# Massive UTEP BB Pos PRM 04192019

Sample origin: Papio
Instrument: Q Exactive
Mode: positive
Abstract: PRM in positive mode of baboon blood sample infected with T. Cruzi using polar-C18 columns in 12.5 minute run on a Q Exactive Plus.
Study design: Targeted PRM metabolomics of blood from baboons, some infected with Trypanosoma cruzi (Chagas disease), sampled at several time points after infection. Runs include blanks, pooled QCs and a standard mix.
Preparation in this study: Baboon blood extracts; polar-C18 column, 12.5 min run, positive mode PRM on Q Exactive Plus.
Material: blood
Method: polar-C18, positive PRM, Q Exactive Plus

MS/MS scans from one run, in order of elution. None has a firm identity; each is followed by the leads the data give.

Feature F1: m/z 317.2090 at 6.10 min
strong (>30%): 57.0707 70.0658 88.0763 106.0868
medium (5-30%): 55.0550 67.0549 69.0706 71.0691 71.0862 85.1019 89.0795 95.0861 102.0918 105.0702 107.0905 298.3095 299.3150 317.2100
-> Small ions: 106.0868 C4H12NO2+, 105.0702 C8H9+, 95.0861 C7H11+, 88.0763 C4H10NO+, 85.1019 C6H13+, 71.0862 C5H11+, 70.0658 C4H8N+, 69.0706 C5H9+, 67.0549 C5H7+, 57.0707 C4H9+, 55.0550 C4H7+. Often a marker: 70.0658 (proline immonium); isomers are possible. Formula candidates: C15H29N2O5+ (score 0.47, explains 76%). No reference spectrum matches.

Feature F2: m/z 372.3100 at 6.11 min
strong (>30%): 55.9353 67.0550 [C5H7+] 81.0704 [C6H9+] 85.0290 [C4H5O2+] 95.0860 [C7H11+] 356.2127 372.3122 [precursor]
medium (5-30%): 66.9888 72.9378 79.0548 [C6H7+] 81.0347 [C5H5O+] 91.0547 [C7H7+] 93.0708 [C7H9+] 107.0855 [C8H11+] 114.0744 119.0865 [C9H11+] 165.9711
-> Best ion formula, uncertain: C21H42NO4+. Class: Fatty Acyls.

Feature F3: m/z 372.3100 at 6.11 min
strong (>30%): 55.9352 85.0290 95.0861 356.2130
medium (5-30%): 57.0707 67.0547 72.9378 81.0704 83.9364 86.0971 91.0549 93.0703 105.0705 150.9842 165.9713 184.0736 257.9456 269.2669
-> Best ion formula, uncertain: C21H42NO4+.

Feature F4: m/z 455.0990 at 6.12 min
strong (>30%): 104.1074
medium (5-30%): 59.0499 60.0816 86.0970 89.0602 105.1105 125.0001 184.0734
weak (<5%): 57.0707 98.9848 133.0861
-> Small ions: 104.1074 C5H14NO+, 89.0602 C4H9O2+, 86.0970 C5H12N+, 60.0816 C3H10N+, 59.0499 C3H7O+. Often a marker: 104.1074 (choline); isomers are possible. Formula candidates: C17H20N4O9P+ (score 0.08, explains 93%). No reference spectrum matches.

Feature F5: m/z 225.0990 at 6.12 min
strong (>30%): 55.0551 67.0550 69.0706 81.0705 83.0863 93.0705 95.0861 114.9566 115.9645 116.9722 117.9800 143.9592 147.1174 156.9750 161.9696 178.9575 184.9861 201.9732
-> Reads as inorganic or metal-containing ion. This scan alone may not settle the call.

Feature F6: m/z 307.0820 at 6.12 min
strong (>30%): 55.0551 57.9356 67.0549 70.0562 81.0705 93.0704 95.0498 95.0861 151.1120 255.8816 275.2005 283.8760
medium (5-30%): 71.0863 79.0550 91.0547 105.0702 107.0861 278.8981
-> Best ion formula, uncertain: C15H15O7+. This spectrum alone may not be enough to confirm it.

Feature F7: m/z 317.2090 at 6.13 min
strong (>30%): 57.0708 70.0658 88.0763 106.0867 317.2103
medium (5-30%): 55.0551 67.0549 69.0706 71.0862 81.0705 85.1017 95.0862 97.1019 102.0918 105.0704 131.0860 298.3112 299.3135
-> Formula candidates: C15H29N2O5+ (score 0.50, explains 85%). Top candidate: [M+H]+ of C15H28N2O5. Under C15H29N2O5+: main product ions: 131.0860 C10H11+, 106.0867 C4H12NO2+, 105.0704 C8H9+, 102.0918 C5H12NO+, 97.1019 C7H13+, 95.0862 C7H11+, 88.0763 C4H10NO+, 85.1017 C6H13+, 81.0705 C6H9+, 71.0862 C5H11+, 70.0658 C4H8N+, 69.0706 C5H9+, 67.0549 C5H7+, 57.0708 C4H9+, 55.0551 C4H7+. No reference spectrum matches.

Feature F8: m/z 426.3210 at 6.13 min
strong (>30%): 59.0499 [C3H7O+]
medium (5-30%): 55.0551 [C4H7+] 57.0707 [C4H9+] 67.0550 [C5H7+] 83.0862 [C6H11+] 95.0496 [C6H7O+] 103.0756 [C5H11O2+] 115.1121 [C7H15O+] 151.1120 [C10H15O+] 159.1382 [C9H19O2+] 173.1539 [C10H21O2+] 184.0733 293.2108 [C18H29O3+] 307.2269 [C19H31O3+] 316.1335 409.3161
weak (<5%): 79.0550 [C6H7+] 91.0547
-> C24H44NO5+; most likely C24H40O5 as [M+NH4]+. No structure assigned. This scan alone may not settle the call.

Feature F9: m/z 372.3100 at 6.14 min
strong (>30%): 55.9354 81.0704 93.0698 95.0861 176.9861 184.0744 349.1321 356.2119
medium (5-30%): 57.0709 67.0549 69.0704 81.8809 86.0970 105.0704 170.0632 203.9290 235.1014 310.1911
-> Small ions: 105.0704 C8H9+, 95.0861 C7H11+, 86.0970 C5H12N+, 81.0704 C6H9+, 69.0704 C5H9+, 67.0549 C5H7+, 57.0709 C4H9+. No confident formula. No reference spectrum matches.

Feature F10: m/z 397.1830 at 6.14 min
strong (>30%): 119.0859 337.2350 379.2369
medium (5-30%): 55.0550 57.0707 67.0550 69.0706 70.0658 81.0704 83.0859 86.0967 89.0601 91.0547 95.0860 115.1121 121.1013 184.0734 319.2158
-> Small ions: 121.1013 C9H13+, 119.0859 C9H11+, 95.0860 C7H11+, 91.0547 C7H7+, 89.0601 C4H9O2+, 86.0967 C5H12N+, 83.0859 C6H11+, 81.0704 C6H9+, 70.0658 C4H8N+, 69.0706 C5H9+, 67.0550 C5H7+, 57.0707 C4H9+, 55.0550 C4H7+. No confident formula. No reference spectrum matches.

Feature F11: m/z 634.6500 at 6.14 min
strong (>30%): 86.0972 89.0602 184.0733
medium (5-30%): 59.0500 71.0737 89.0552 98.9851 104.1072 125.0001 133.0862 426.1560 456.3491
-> Small ions: 104.1072 C5H14NO+, 89.0602 C4H9O2+, 86.0972 C5H12N+, 59.0500 C3H7O+. Often a marker: 89.0602 (polyethylene glycol unit); isomers are possible. No confident formula. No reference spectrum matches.

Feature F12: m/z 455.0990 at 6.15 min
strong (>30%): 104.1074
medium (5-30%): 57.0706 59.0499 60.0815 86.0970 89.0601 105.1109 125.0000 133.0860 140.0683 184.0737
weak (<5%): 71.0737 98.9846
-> Small ions: 104.1074 C5H14NO+, 89.0601 C4H9O2+, 86.0970 C5H12N+, 60.0815 C3H10N+, 59.0499 C3H7O+, 57.0706 C4H9+. Often a marker: 104.1074 (choline), 89.0601 (polyethylene glycol unit); isomers are possible. No confident formula. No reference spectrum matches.

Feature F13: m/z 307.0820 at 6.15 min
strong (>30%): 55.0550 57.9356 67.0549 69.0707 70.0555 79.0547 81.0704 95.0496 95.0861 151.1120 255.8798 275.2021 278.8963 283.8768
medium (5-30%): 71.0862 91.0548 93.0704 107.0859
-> Small ions: 107.0859 C8H11+, 95.0861 C7H11+, 93.0704 C7H9+, 91.0548 C7H7+, 81.0704 C6H9+, 79.0547 C6H7+, 71.0862 C5H11+, 69.0707 C5H9+, 67.0549 C5H7+, 55.0550 C4H7+. Often a marker: 91.0548 (benzyl or tropylium); isomers are possible. No confident formula. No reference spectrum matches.

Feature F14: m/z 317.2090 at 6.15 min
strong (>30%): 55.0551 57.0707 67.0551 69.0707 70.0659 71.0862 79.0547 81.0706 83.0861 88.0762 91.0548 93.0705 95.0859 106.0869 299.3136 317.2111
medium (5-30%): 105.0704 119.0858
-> Formula candidates: C15H29N2O5+ (score 0.52, explains 95%). Top candidate: [M+H]+ of C15H28N2O5. Under C15H29N2O5+: peaks explained: 119.0858 C9H11+, 106.0869 C4H12NO2+, 105.0704 C8H9+, 95.0859 C7H11+, 93.0705 C7H9+, 91.0548 C7H7+, 88.0762 C4H10NO+, 83.0861 C6H11+, 81.0706 C6H9+, 79.0547 C6H7+, 71.0862 C5H11+, 70.0659 C4H8N+, 69.0707 C5H9+, 67.0551 C5H7+, 57.0707 C4H9+, 55.0551 C4H7+. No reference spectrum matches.

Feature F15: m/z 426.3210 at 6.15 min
strong (>30%): 59.0499 [C3H7O+]
medium (5-30%): 55.9352 57.0707 [C4H9+] 81.0704 [C6H9+] 86.0971 89.0601 95.0858 [C7H11+] 103.0757 [C5H11O2+] 115.1122 [C7H15O+] 159.1383 [C9H19O2+] 173.1534 [C10H21O2+] 184.0739 307.2281 [C19H31O3+] 380.1275 409.3152
weak (<5%): 55.0551 [C4H7+] 151.1119 [C10H15O+] 385.1342
-> C24H44NO5+; most likely C24H40O5 as [M+NH4]+. No structure assigned. This scan alone may not settle the call.

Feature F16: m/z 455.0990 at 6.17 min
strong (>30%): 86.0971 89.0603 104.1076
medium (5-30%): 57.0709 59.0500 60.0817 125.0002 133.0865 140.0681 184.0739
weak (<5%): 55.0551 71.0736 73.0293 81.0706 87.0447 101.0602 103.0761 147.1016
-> Small ions: 104.1076 C5H14NO+, 89.0603 C4H9O2+, 86.0971 C5H12N+, 60.0817 C3H10N+, 59.0500 C3H7O+, 57.0709 C4H9+. Often a marker: 104.1076 (choline), 89.0603 (polyethylene glycol unit); isomers are possible. No confident formula. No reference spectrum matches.

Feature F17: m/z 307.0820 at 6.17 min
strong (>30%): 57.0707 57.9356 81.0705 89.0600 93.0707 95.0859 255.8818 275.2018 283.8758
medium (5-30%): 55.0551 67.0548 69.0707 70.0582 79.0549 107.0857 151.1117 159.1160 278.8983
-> Best ion formula, uncertain: C15H15O7+. This spectrum alone may not be enough to confirm it.

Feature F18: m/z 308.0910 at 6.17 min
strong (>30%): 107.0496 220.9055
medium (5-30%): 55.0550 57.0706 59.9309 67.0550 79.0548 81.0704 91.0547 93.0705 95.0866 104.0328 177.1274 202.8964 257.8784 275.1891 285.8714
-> Small ions: 95.0866 C7H11+, 93.0705 C7H9+, 91.0547 C7H7+, 81.0704 C6H9+, 79.0548 C6H7+, 67.0550 C5H7+, 57.0706 C4H9+, 55.0550 C4H7+. Often a marker: 91.0547 (benzyl or tropylium); isomers are possible. No confident formula. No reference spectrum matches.

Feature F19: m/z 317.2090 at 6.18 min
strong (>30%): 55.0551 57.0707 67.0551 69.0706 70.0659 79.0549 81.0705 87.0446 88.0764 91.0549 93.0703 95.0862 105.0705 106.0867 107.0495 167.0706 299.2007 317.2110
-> Precursor loses H2O to 299.2007. Small ions: 106.0867 C4H12NO2+, 105.0705 C8H9+, 95.0862 C7H11+, 93.0703 C7H9+, 91.0549 C7H7+, 88.0764 C4H10NO+, 87.0446 C4H7O2+, 81.0705 C6H9+, 79.0549 C6H7+, 70.0659 C4H8N+, 69.0706 C5H9+, 67.0551 C5H7+, 57.0707 C4H9+, 55.0551 C4H7+. Often a marker: 91.0549 (benzyl or tropylium), 70.0659 (proline immonium); isomers are possible. Formula candidates: C15H29N2O5+ (score 0.17, explains 96%). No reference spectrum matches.

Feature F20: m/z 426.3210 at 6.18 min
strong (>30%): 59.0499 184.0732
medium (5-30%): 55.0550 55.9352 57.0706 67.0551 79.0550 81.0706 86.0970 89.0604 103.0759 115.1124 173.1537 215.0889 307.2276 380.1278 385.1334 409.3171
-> Small ions: 89.0604 C4H9O2+, 86.0970 C5H12N+, 81.0706 C6H9+, 79.0550 C6H7+, 67.0551 C5H7+, 59.0499 C3H7O+, 57.0706 C4H9+, 55.0550 C4H7+. No confident formula. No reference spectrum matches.

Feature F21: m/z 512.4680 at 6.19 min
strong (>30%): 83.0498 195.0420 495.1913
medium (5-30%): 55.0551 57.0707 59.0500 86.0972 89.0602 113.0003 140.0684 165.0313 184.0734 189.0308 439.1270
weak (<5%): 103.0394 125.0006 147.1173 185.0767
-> Small ions: 89.0602 C4H9O2+, 86.0972 C5H12N+, 59.0500 C3H7O+, 57.0707 C4H9+, 55.0551 C4H7+. No confident formula. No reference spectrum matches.

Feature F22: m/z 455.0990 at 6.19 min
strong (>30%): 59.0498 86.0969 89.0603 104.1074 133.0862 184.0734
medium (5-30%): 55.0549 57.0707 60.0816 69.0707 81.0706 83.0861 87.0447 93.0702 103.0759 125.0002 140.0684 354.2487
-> Small ions: 104.1074 C5H14NO+, 93.0702 C7H9+, 89.0603 C4H9O2+, 87.0447 C4H7O2+, 86.0969 C5H12N+, 83.0861 C6H11+, 81.0706 C6H9+, 69.0707 C5H9+, 60.0816 C3H10N+, 59.0498 C3H7O+, 57.0707 C4H9+, 55.0549 C4H7+. Often a marker: 104.1074 (choline), 89.0603 (polyethylene glycol unit); isomers are possible. No confident formula. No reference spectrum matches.

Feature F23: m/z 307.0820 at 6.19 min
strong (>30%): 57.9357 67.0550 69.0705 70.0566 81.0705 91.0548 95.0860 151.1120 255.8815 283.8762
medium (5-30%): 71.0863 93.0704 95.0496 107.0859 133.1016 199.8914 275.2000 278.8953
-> Best ion formula, uncertain: C16H11N4O3+. This spectrum alone may not be enough to confirm it.

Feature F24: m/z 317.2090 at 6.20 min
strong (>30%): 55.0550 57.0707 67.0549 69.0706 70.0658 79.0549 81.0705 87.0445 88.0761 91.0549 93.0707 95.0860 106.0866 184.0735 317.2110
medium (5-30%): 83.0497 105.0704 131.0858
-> Formula candidates: C15H29N2O5+ (score 0.53, explains 100%). Top candidate: [M+H]+ of C15H28N2O5. Under C15H29N2O5+: fragment formulas: 131.0858 C10H11+, 106.0866 C4H12NO2+, 105.0704 C8H9+, 95.0860 C7H11+, 93.0707 C7H9+, 91.0549 C7H7+, 88.0761 C4H10NO+, 87.0445 C4H7O2+, 83.0497 C5H7O+, 81.0705 C6H9+, 79.0549 C6H7+, 70.0658 C4H8N+, 69.0706 C5H9+, 67.0549 C5H7+, 57.0707 C4H9+, 55.0550 C4H7+. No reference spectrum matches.

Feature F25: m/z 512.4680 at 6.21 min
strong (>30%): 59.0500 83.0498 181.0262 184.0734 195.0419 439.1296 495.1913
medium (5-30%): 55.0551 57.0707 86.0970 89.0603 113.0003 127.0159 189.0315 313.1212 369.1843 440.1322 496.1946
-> Small ions: 89.0603 C4H9O2+, 86.0970 C5H12N+, 59.0500 C3H7O+, 57.0707 C4H9+, 55.0551 C4H7+. Often a marker: 89.0603 (polyethylene glycol unit); isomers are possible. No confident formula. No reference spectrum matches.
